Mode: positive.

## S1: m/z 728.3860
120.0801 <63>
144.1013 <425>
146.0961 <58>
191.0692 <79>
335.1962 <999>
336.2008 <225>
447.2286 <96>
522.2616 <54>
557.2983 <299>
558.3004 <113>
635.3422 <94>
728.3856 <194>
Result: Low-mass fragments fit 146.0961 C10H12N+, 144.1013 C7H14NO2+, 120.0801 C8H10N+. No formula scored well. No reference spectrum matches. Retention 5.2 min.

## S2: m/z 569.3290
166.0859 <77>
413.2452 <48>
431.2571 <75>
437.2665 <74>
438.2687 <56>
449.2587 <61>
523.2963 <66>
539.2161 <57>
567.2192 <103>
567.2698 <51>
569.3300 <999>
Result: Ion formula C28H50NaO10+; adduct and structure open. This ion alone may not settle the call. Retention 5.6 min.

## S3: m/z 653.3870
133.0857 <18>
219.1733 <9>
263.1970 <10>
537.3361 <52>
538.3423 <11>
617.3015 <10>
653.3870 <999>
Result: Low-mass fragments fit 133.0857 C6H13O3+. Commonly read as 133.0857 (polyethylene glycol unit), though other structures fit. Candidate ion formulas, none certain: C33H58NaO11+ 0.21. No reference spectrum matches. Retention 6.3 min.

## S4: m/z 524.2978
88.0388 <92> "C3H6NO2+"
95.0865 <49>
98.9818 <96>
136.9304 <42>
155.0099 <291> "C3H8O5P+"
173.0206 <114> "C3H10O6P+"
265.2505 <85> "C18H33O+"
339.2897 <999> "C21H39O3+ loss of C3H8NO6P"
340.2927 <346>
352.2822 <114> "C21H38NO3+ loss of C3H9O6P"
419.2522 <40> "C21H40O6P+ loss of C3H7NO3"
Result: A weak lead: LPS 18:1, C24H46NO9P, [M+H]+. Retention 6.5 min.

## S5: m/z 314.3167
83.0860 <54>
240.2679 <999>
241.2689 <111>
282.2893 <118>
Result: Neutral losses: CH4O to 282.2893. Candidate ion formulas, none certain: C18H40N3O+ 0.65. Top candidate: [M+H]+ of C18H39N3O. Under C18H40N3O+: fragment formulas: 282.2893 C17H36N3+, 240.2679 C16H34N+, 83.0860 C6H11+. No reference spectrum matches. Retention 6.7 min.

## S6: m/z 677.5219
266.2827 <50> "C18H36N+"
309.2577 <82> "C23H33+"
310.2612 <62>
312.2939 <57>
337.2539 <47>
338.2568 <51>
355.2607 <107>
356.2667 <161>
536.5040 <999>
537.5081 <446>
538.5190 <760> "C34H68NO3+ loss of C2H6NO4P"
539.5231 <228>
Result: A weak lead: PE-Cer 34:1;O3, C36H73N2O7P, [M+H]+. Retention 9.3 min.

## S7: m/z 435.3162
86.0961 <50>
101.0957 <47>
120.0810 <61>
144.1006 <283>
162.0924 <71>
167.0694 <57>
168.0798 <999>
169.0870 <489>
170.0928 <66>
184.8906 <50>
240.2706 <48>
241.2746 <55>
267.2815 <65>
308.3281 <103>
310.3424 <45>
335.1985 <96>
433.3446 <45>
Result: Low-mass fragments fit 120.0810 C8H10N+, 86.0961 C5H12N+. No formula scored well. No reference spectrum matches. Retention 9.6 min.

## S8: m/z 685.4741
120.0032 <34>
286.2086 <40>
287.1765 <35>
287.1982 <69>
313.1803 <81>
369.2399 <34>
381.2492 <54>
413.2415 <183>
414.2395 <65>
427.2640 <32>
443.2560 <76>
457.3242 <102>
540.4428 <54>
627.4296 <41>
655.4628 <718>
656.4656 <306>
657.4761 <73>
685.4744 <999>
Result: Neutral losses: CO to 657.4761, CH2O to 655.4628. No formula scored well. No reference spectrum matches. Retention 9.8 min.

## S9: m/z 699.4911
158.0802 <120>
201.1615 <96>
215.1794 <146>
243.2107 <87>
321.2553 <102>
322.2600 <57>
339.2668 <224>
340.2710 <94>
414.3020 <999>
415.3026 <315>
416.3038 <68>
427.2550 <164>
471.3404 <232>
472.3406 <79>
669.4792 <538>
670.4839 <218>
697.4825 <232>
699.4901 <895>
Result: Neutral losses: CH2O to 669.4792. No formula scored well. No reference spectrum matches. Retention 10.1 min.

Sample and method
Species: Homo sapiens
Acquired on: maXis
Preparation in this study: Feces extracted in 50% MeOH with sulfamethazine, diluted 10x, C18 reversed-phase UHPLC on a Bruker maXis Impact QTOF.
Material: feces
Extract: 50% methanol
Method: C18 RP-UHPLC, Bruker maXis Impact
Clinical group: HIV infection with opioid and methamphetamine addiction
Treatment: no buffer
Dataset: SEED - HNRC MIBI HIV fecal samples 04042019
